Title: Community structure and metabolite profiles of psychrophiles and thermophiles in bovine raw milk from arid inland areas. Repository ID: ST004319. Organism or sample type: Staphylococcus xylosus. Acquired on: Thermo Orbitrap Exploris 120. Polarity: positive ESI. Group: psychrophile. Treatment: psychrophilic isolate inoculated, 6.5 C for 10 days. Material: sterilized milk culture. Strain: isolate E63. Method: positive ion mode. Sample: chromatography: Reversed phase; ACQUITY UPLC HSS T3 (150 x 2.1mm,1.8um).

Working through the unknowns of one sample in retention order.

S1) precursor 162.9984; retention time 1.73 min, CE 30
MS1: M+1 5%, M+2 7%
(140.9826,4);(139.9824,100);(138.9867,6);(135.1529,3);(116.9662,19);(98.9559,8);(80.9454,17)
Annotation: Likely inorganic or metal-containing ion.

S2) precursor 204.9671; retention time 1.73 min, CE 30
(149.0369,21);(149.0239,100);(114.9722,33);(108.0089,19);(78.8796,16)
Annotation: Likely inorganic or metal-containing ion. A better scan would help confirm this. The spectrum may be mixed.

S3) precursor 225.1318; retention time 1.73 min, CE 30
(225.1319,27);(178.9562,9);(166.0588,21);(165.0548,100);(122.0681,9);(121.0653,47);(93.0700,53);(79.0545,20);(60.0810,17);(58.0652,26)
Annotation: Composition C12H18NO3+; not identified further. The selected precursor is its M+1 isotope peak.

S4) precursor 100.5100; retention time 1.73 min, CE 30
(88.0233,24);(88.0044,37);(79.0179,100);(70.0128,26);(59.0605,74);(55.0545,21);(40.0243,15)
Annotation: No annotation.

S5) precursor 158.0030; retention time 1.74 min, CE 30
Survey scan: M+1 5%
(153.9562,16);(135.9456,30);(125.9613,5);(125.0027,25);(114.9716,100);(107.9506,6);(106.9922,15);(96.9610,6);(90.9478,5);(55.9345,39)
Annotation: Likely inorganic or metal-containing ion.

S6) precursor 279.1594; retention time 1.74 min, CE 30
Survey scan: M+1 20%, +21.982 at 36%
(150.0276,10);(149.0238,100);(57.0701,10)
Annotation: Ion C16H23O4+, likely [M+H]+ of C16H22O4; structure open.
Assigned peaks: 57.0701: C4H9+; 149.0238: C8H5O3+
Structure candidates for C16H22O4 [M+H]+, most likely first: Dibutyl phthalate, CCCCOC(=O)c1ccccc1C(=O)OCCCC, p=0.30; Diisobutyl phthalate, CC(C)COC(=O)c1ccccc1C(=O)OCC(C)C, p=0.11; other, p=0.59

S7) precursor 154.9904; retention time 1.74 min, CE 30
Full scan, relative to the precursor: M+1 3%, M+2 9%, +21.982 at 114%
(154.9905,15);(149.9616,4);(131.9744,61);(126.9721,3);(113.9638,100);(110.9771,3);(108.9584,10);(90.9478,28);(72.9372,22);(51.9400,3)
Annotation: Likely inorganic or metal-containing ion.

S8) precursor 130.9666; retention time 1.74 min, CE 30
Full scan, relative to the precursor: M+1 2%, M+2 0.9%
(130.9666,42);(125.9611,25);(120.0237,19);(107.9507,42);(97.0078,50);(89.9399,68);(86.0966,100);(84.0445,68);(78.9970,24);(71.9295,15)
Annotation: No annotation.

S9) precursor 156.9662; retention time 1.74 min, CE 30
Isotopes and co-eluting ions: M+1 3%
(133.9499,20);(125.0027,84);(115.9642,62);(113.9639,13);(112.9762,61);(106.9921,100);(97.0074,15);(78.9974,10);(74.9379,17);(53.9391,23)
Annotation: Likely inorganic or metal-containing ion.

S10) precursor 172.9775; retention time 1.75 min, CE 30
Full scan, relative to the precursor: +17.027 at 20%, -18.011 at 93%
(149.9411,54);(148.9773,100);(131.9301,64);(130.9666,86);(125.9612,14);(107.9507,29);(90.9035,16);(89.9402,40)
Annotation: Likely inorganic or metal-containing ion.

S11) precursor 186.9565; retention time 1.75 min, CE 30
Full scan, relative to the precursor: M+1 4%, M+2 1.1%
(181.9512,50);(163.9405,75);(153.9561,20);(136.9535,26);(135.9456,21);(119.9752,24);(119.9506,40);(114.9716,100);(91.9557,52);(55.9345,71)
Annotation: Likely inorganic or metal-containing ion.

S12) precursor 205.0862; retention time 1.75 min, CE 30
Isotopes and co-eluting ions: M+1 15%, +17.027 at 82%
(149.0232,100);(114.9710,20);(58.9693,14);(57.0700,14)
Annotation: Composition C12H13O3+; not identified further.
Assigned peaks: 57.0700: C4H9+; 149.0232: C8H5O3+ loss of C4H8
Structure candidates for C12H14O4 [M+H-H2O]+, most likely first: Diethyl phthalate, CCOC(=O)c1ccccc1C(=O)OCC, p=0.30; Monobutyl phthalate, CCCCOC(=O)c1ccccc1C(=O)O, p=0.06; other, p=0.64

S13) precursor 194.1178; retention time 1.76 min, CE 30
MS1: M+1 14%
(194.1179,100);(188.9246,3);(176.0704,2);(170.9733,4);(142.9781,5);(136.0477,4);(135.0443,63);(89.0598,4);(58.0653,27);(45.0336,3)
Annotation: Tentatively (4-carboxyphenyl)methyl-trimethylazanium, C[N+](C)(C)Cc1ccc(C(=O)O)cc1 (C11H16NO2, [M]+).
Assigned peaks: 45.0336: C2H5O+; 58.0653: C3H8N+; 135.0443: C8H7O2+ loss of C3H9N; 194.1179: precursor
Structure candidates for C11H16NO2 [M]+, most likely first: (4-carboxyphenyl)methyl-trimethylazanium, C[N+](C)(C)Cc1ccc(C(=O)O)cc1, p=0.55; (3-carboxyphenyl)methyl-trimethylazanium, C[N+](C)(C)Cc1cccc(C(=O)O)c1, p=0.06; other, p=0.39

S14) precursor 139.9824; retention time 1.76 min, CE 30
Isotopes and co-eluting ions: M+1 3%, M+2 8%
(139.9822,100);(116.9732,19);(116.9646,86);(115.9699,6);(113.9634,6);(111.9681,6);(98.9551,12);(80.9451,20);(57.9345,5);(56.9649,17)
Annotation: Likely inorganic or metal-containing ion.

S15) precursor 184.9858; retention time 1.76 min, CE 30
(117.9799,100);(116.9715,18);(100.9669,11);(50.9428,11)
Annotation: Likely inorganic or metal-containing ion. The spectrum may be mixed.

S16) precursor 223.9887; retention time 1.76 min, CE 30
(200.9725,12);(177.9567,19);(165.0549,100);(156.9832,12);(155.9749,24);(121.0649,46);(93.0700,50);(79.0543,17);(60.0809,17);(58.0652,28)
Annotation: No confident match or formula. The spectrum may be mixed.

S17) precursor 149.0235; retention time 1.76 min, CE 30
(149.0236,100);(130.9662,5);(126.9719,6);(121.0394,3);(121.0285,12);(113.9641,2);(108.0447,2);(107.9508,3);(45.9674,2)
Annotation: Tentative composition C8H5O3+. The spectrum may be mixed.

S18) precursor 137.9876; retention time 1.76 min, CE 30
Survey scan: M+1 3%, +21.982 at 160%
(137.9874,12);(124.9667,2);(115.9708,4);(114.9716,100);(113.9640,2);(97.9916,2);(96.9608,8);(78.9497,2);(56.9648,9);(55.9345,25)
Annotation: Likely inorganic or metal-containing ion.

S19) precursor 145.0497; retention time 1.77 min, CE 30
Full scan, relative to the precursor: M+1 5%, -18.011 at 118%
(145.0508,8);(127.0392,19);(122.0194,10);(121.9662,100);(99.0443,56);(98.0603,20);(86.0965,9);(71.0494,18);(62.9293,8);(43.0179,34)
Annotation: Composition C6H9O4+; not identified further.
Assigned peaks: 43.0179: C2H3O+; 71.0494: C4H7O+ loss of C2H2O3; 99.0443: C5H7O2+ loss of CH2O2; 127.0392: C6H7O3+ loss of H2O; 145.0508: precursor

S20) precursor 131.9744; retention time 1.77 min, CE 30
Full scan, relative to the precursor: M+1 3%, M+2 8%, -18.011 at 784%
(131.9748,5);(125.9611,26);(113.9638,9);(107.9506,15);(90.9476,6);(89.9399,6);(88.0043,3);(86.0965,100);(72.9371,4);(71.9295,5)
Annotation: Probably not a sample metabolite as such: iron adduct ion, FeC2H6NO2+. A better scan would help confirm this.

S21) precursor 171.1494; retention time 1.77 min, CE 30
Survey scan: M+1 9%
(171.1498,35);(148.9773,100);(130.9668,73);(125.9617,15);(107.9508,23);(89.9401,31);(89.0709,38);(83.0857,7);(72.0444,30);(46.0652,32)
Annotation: Tentative composition C9H19N2O+. Much of the strong signal is not assigned to this ion.

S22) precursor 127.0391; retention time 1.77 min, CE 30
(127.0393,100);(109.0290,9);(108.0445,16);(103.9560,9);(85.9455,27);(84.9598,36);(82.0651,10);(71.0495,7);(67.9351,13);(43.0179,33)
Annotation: Composition C6H7O3+; not identified further. The spectrum may be mixed.

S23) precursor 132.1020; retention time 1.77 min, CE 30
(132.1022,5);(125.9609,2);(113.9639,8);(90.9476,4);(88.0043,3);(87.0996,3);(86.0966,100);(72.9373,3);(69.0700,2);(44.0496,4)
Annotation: Tentatively Isoleucine, CCC(C)C(N)C(=O)O or a related isomer (C6H13NO2, [M+H]+). A better scan would help confirm this. The spectrum may be mixed.
Assigned peaks: 86.0966: C5H12N+ loss of CH2O2; 132.1022: precursor
Structure candidates for C6H13NO2 [M+H]+, most likely first: Isoleucine, CCC(C)C(N)C(=O)O, p=0.58; Leucine, CC(C)CC(N)C(=O)O, p=0.06; other, p=0.36

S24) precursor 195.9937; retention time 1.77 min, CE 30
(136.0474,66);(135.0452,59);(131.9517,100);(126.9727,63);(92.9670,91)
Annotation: Likely inorganic or metal-containing ion. A better scan would help confirm this.

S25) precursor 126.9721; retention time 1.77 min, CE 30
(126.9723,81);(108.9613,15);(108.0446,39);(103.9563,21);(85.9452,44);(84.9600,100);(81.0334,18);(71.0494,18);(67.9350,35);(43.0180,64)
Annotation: Likely inorganic or metal-containing ion. The spectrum may be mixed.

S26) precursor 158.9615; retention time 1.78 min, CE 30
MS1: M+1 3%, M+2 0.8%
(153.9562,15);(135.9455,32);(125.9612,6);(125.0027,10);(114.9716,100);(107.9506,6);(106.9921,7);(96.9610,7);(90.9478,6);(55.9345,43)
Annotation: Likely inorganic or metal-containing ion.

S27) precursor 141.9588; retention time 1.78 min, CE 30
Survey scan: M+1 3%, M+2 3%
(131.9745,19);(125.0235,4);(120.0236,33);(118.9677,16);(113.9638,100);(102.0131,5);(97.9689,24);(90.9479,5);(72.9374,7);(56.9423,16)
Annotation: Likely inorganic or metal-containing ion.

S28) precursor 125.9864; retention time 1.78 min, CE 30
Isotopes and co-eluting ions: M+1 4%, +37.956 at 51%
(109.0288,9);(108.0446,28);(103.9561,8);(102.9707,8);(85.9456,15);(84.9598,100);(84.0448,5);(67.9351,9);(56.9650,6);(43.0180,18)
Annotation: Likely inorganic or metal-containing ion.

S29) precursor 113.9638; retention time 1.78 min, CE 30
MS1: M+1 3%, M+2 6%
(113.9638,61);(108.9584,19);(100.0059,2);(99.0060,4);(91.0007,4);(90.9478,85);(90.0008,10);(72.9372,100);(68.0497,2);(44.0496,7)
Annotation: Probably not a sample metabolite as such: iron adduct ion, FeC2H4NO+.

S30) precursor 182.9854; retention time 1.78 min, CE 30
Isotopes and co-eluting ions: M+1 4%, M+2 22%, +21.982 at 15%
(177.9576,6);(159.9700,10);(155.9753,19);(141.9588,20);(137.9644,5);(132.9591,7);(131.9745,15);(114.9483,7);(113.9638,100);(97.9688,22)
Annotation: Likely inorganic or metal-containing ion.
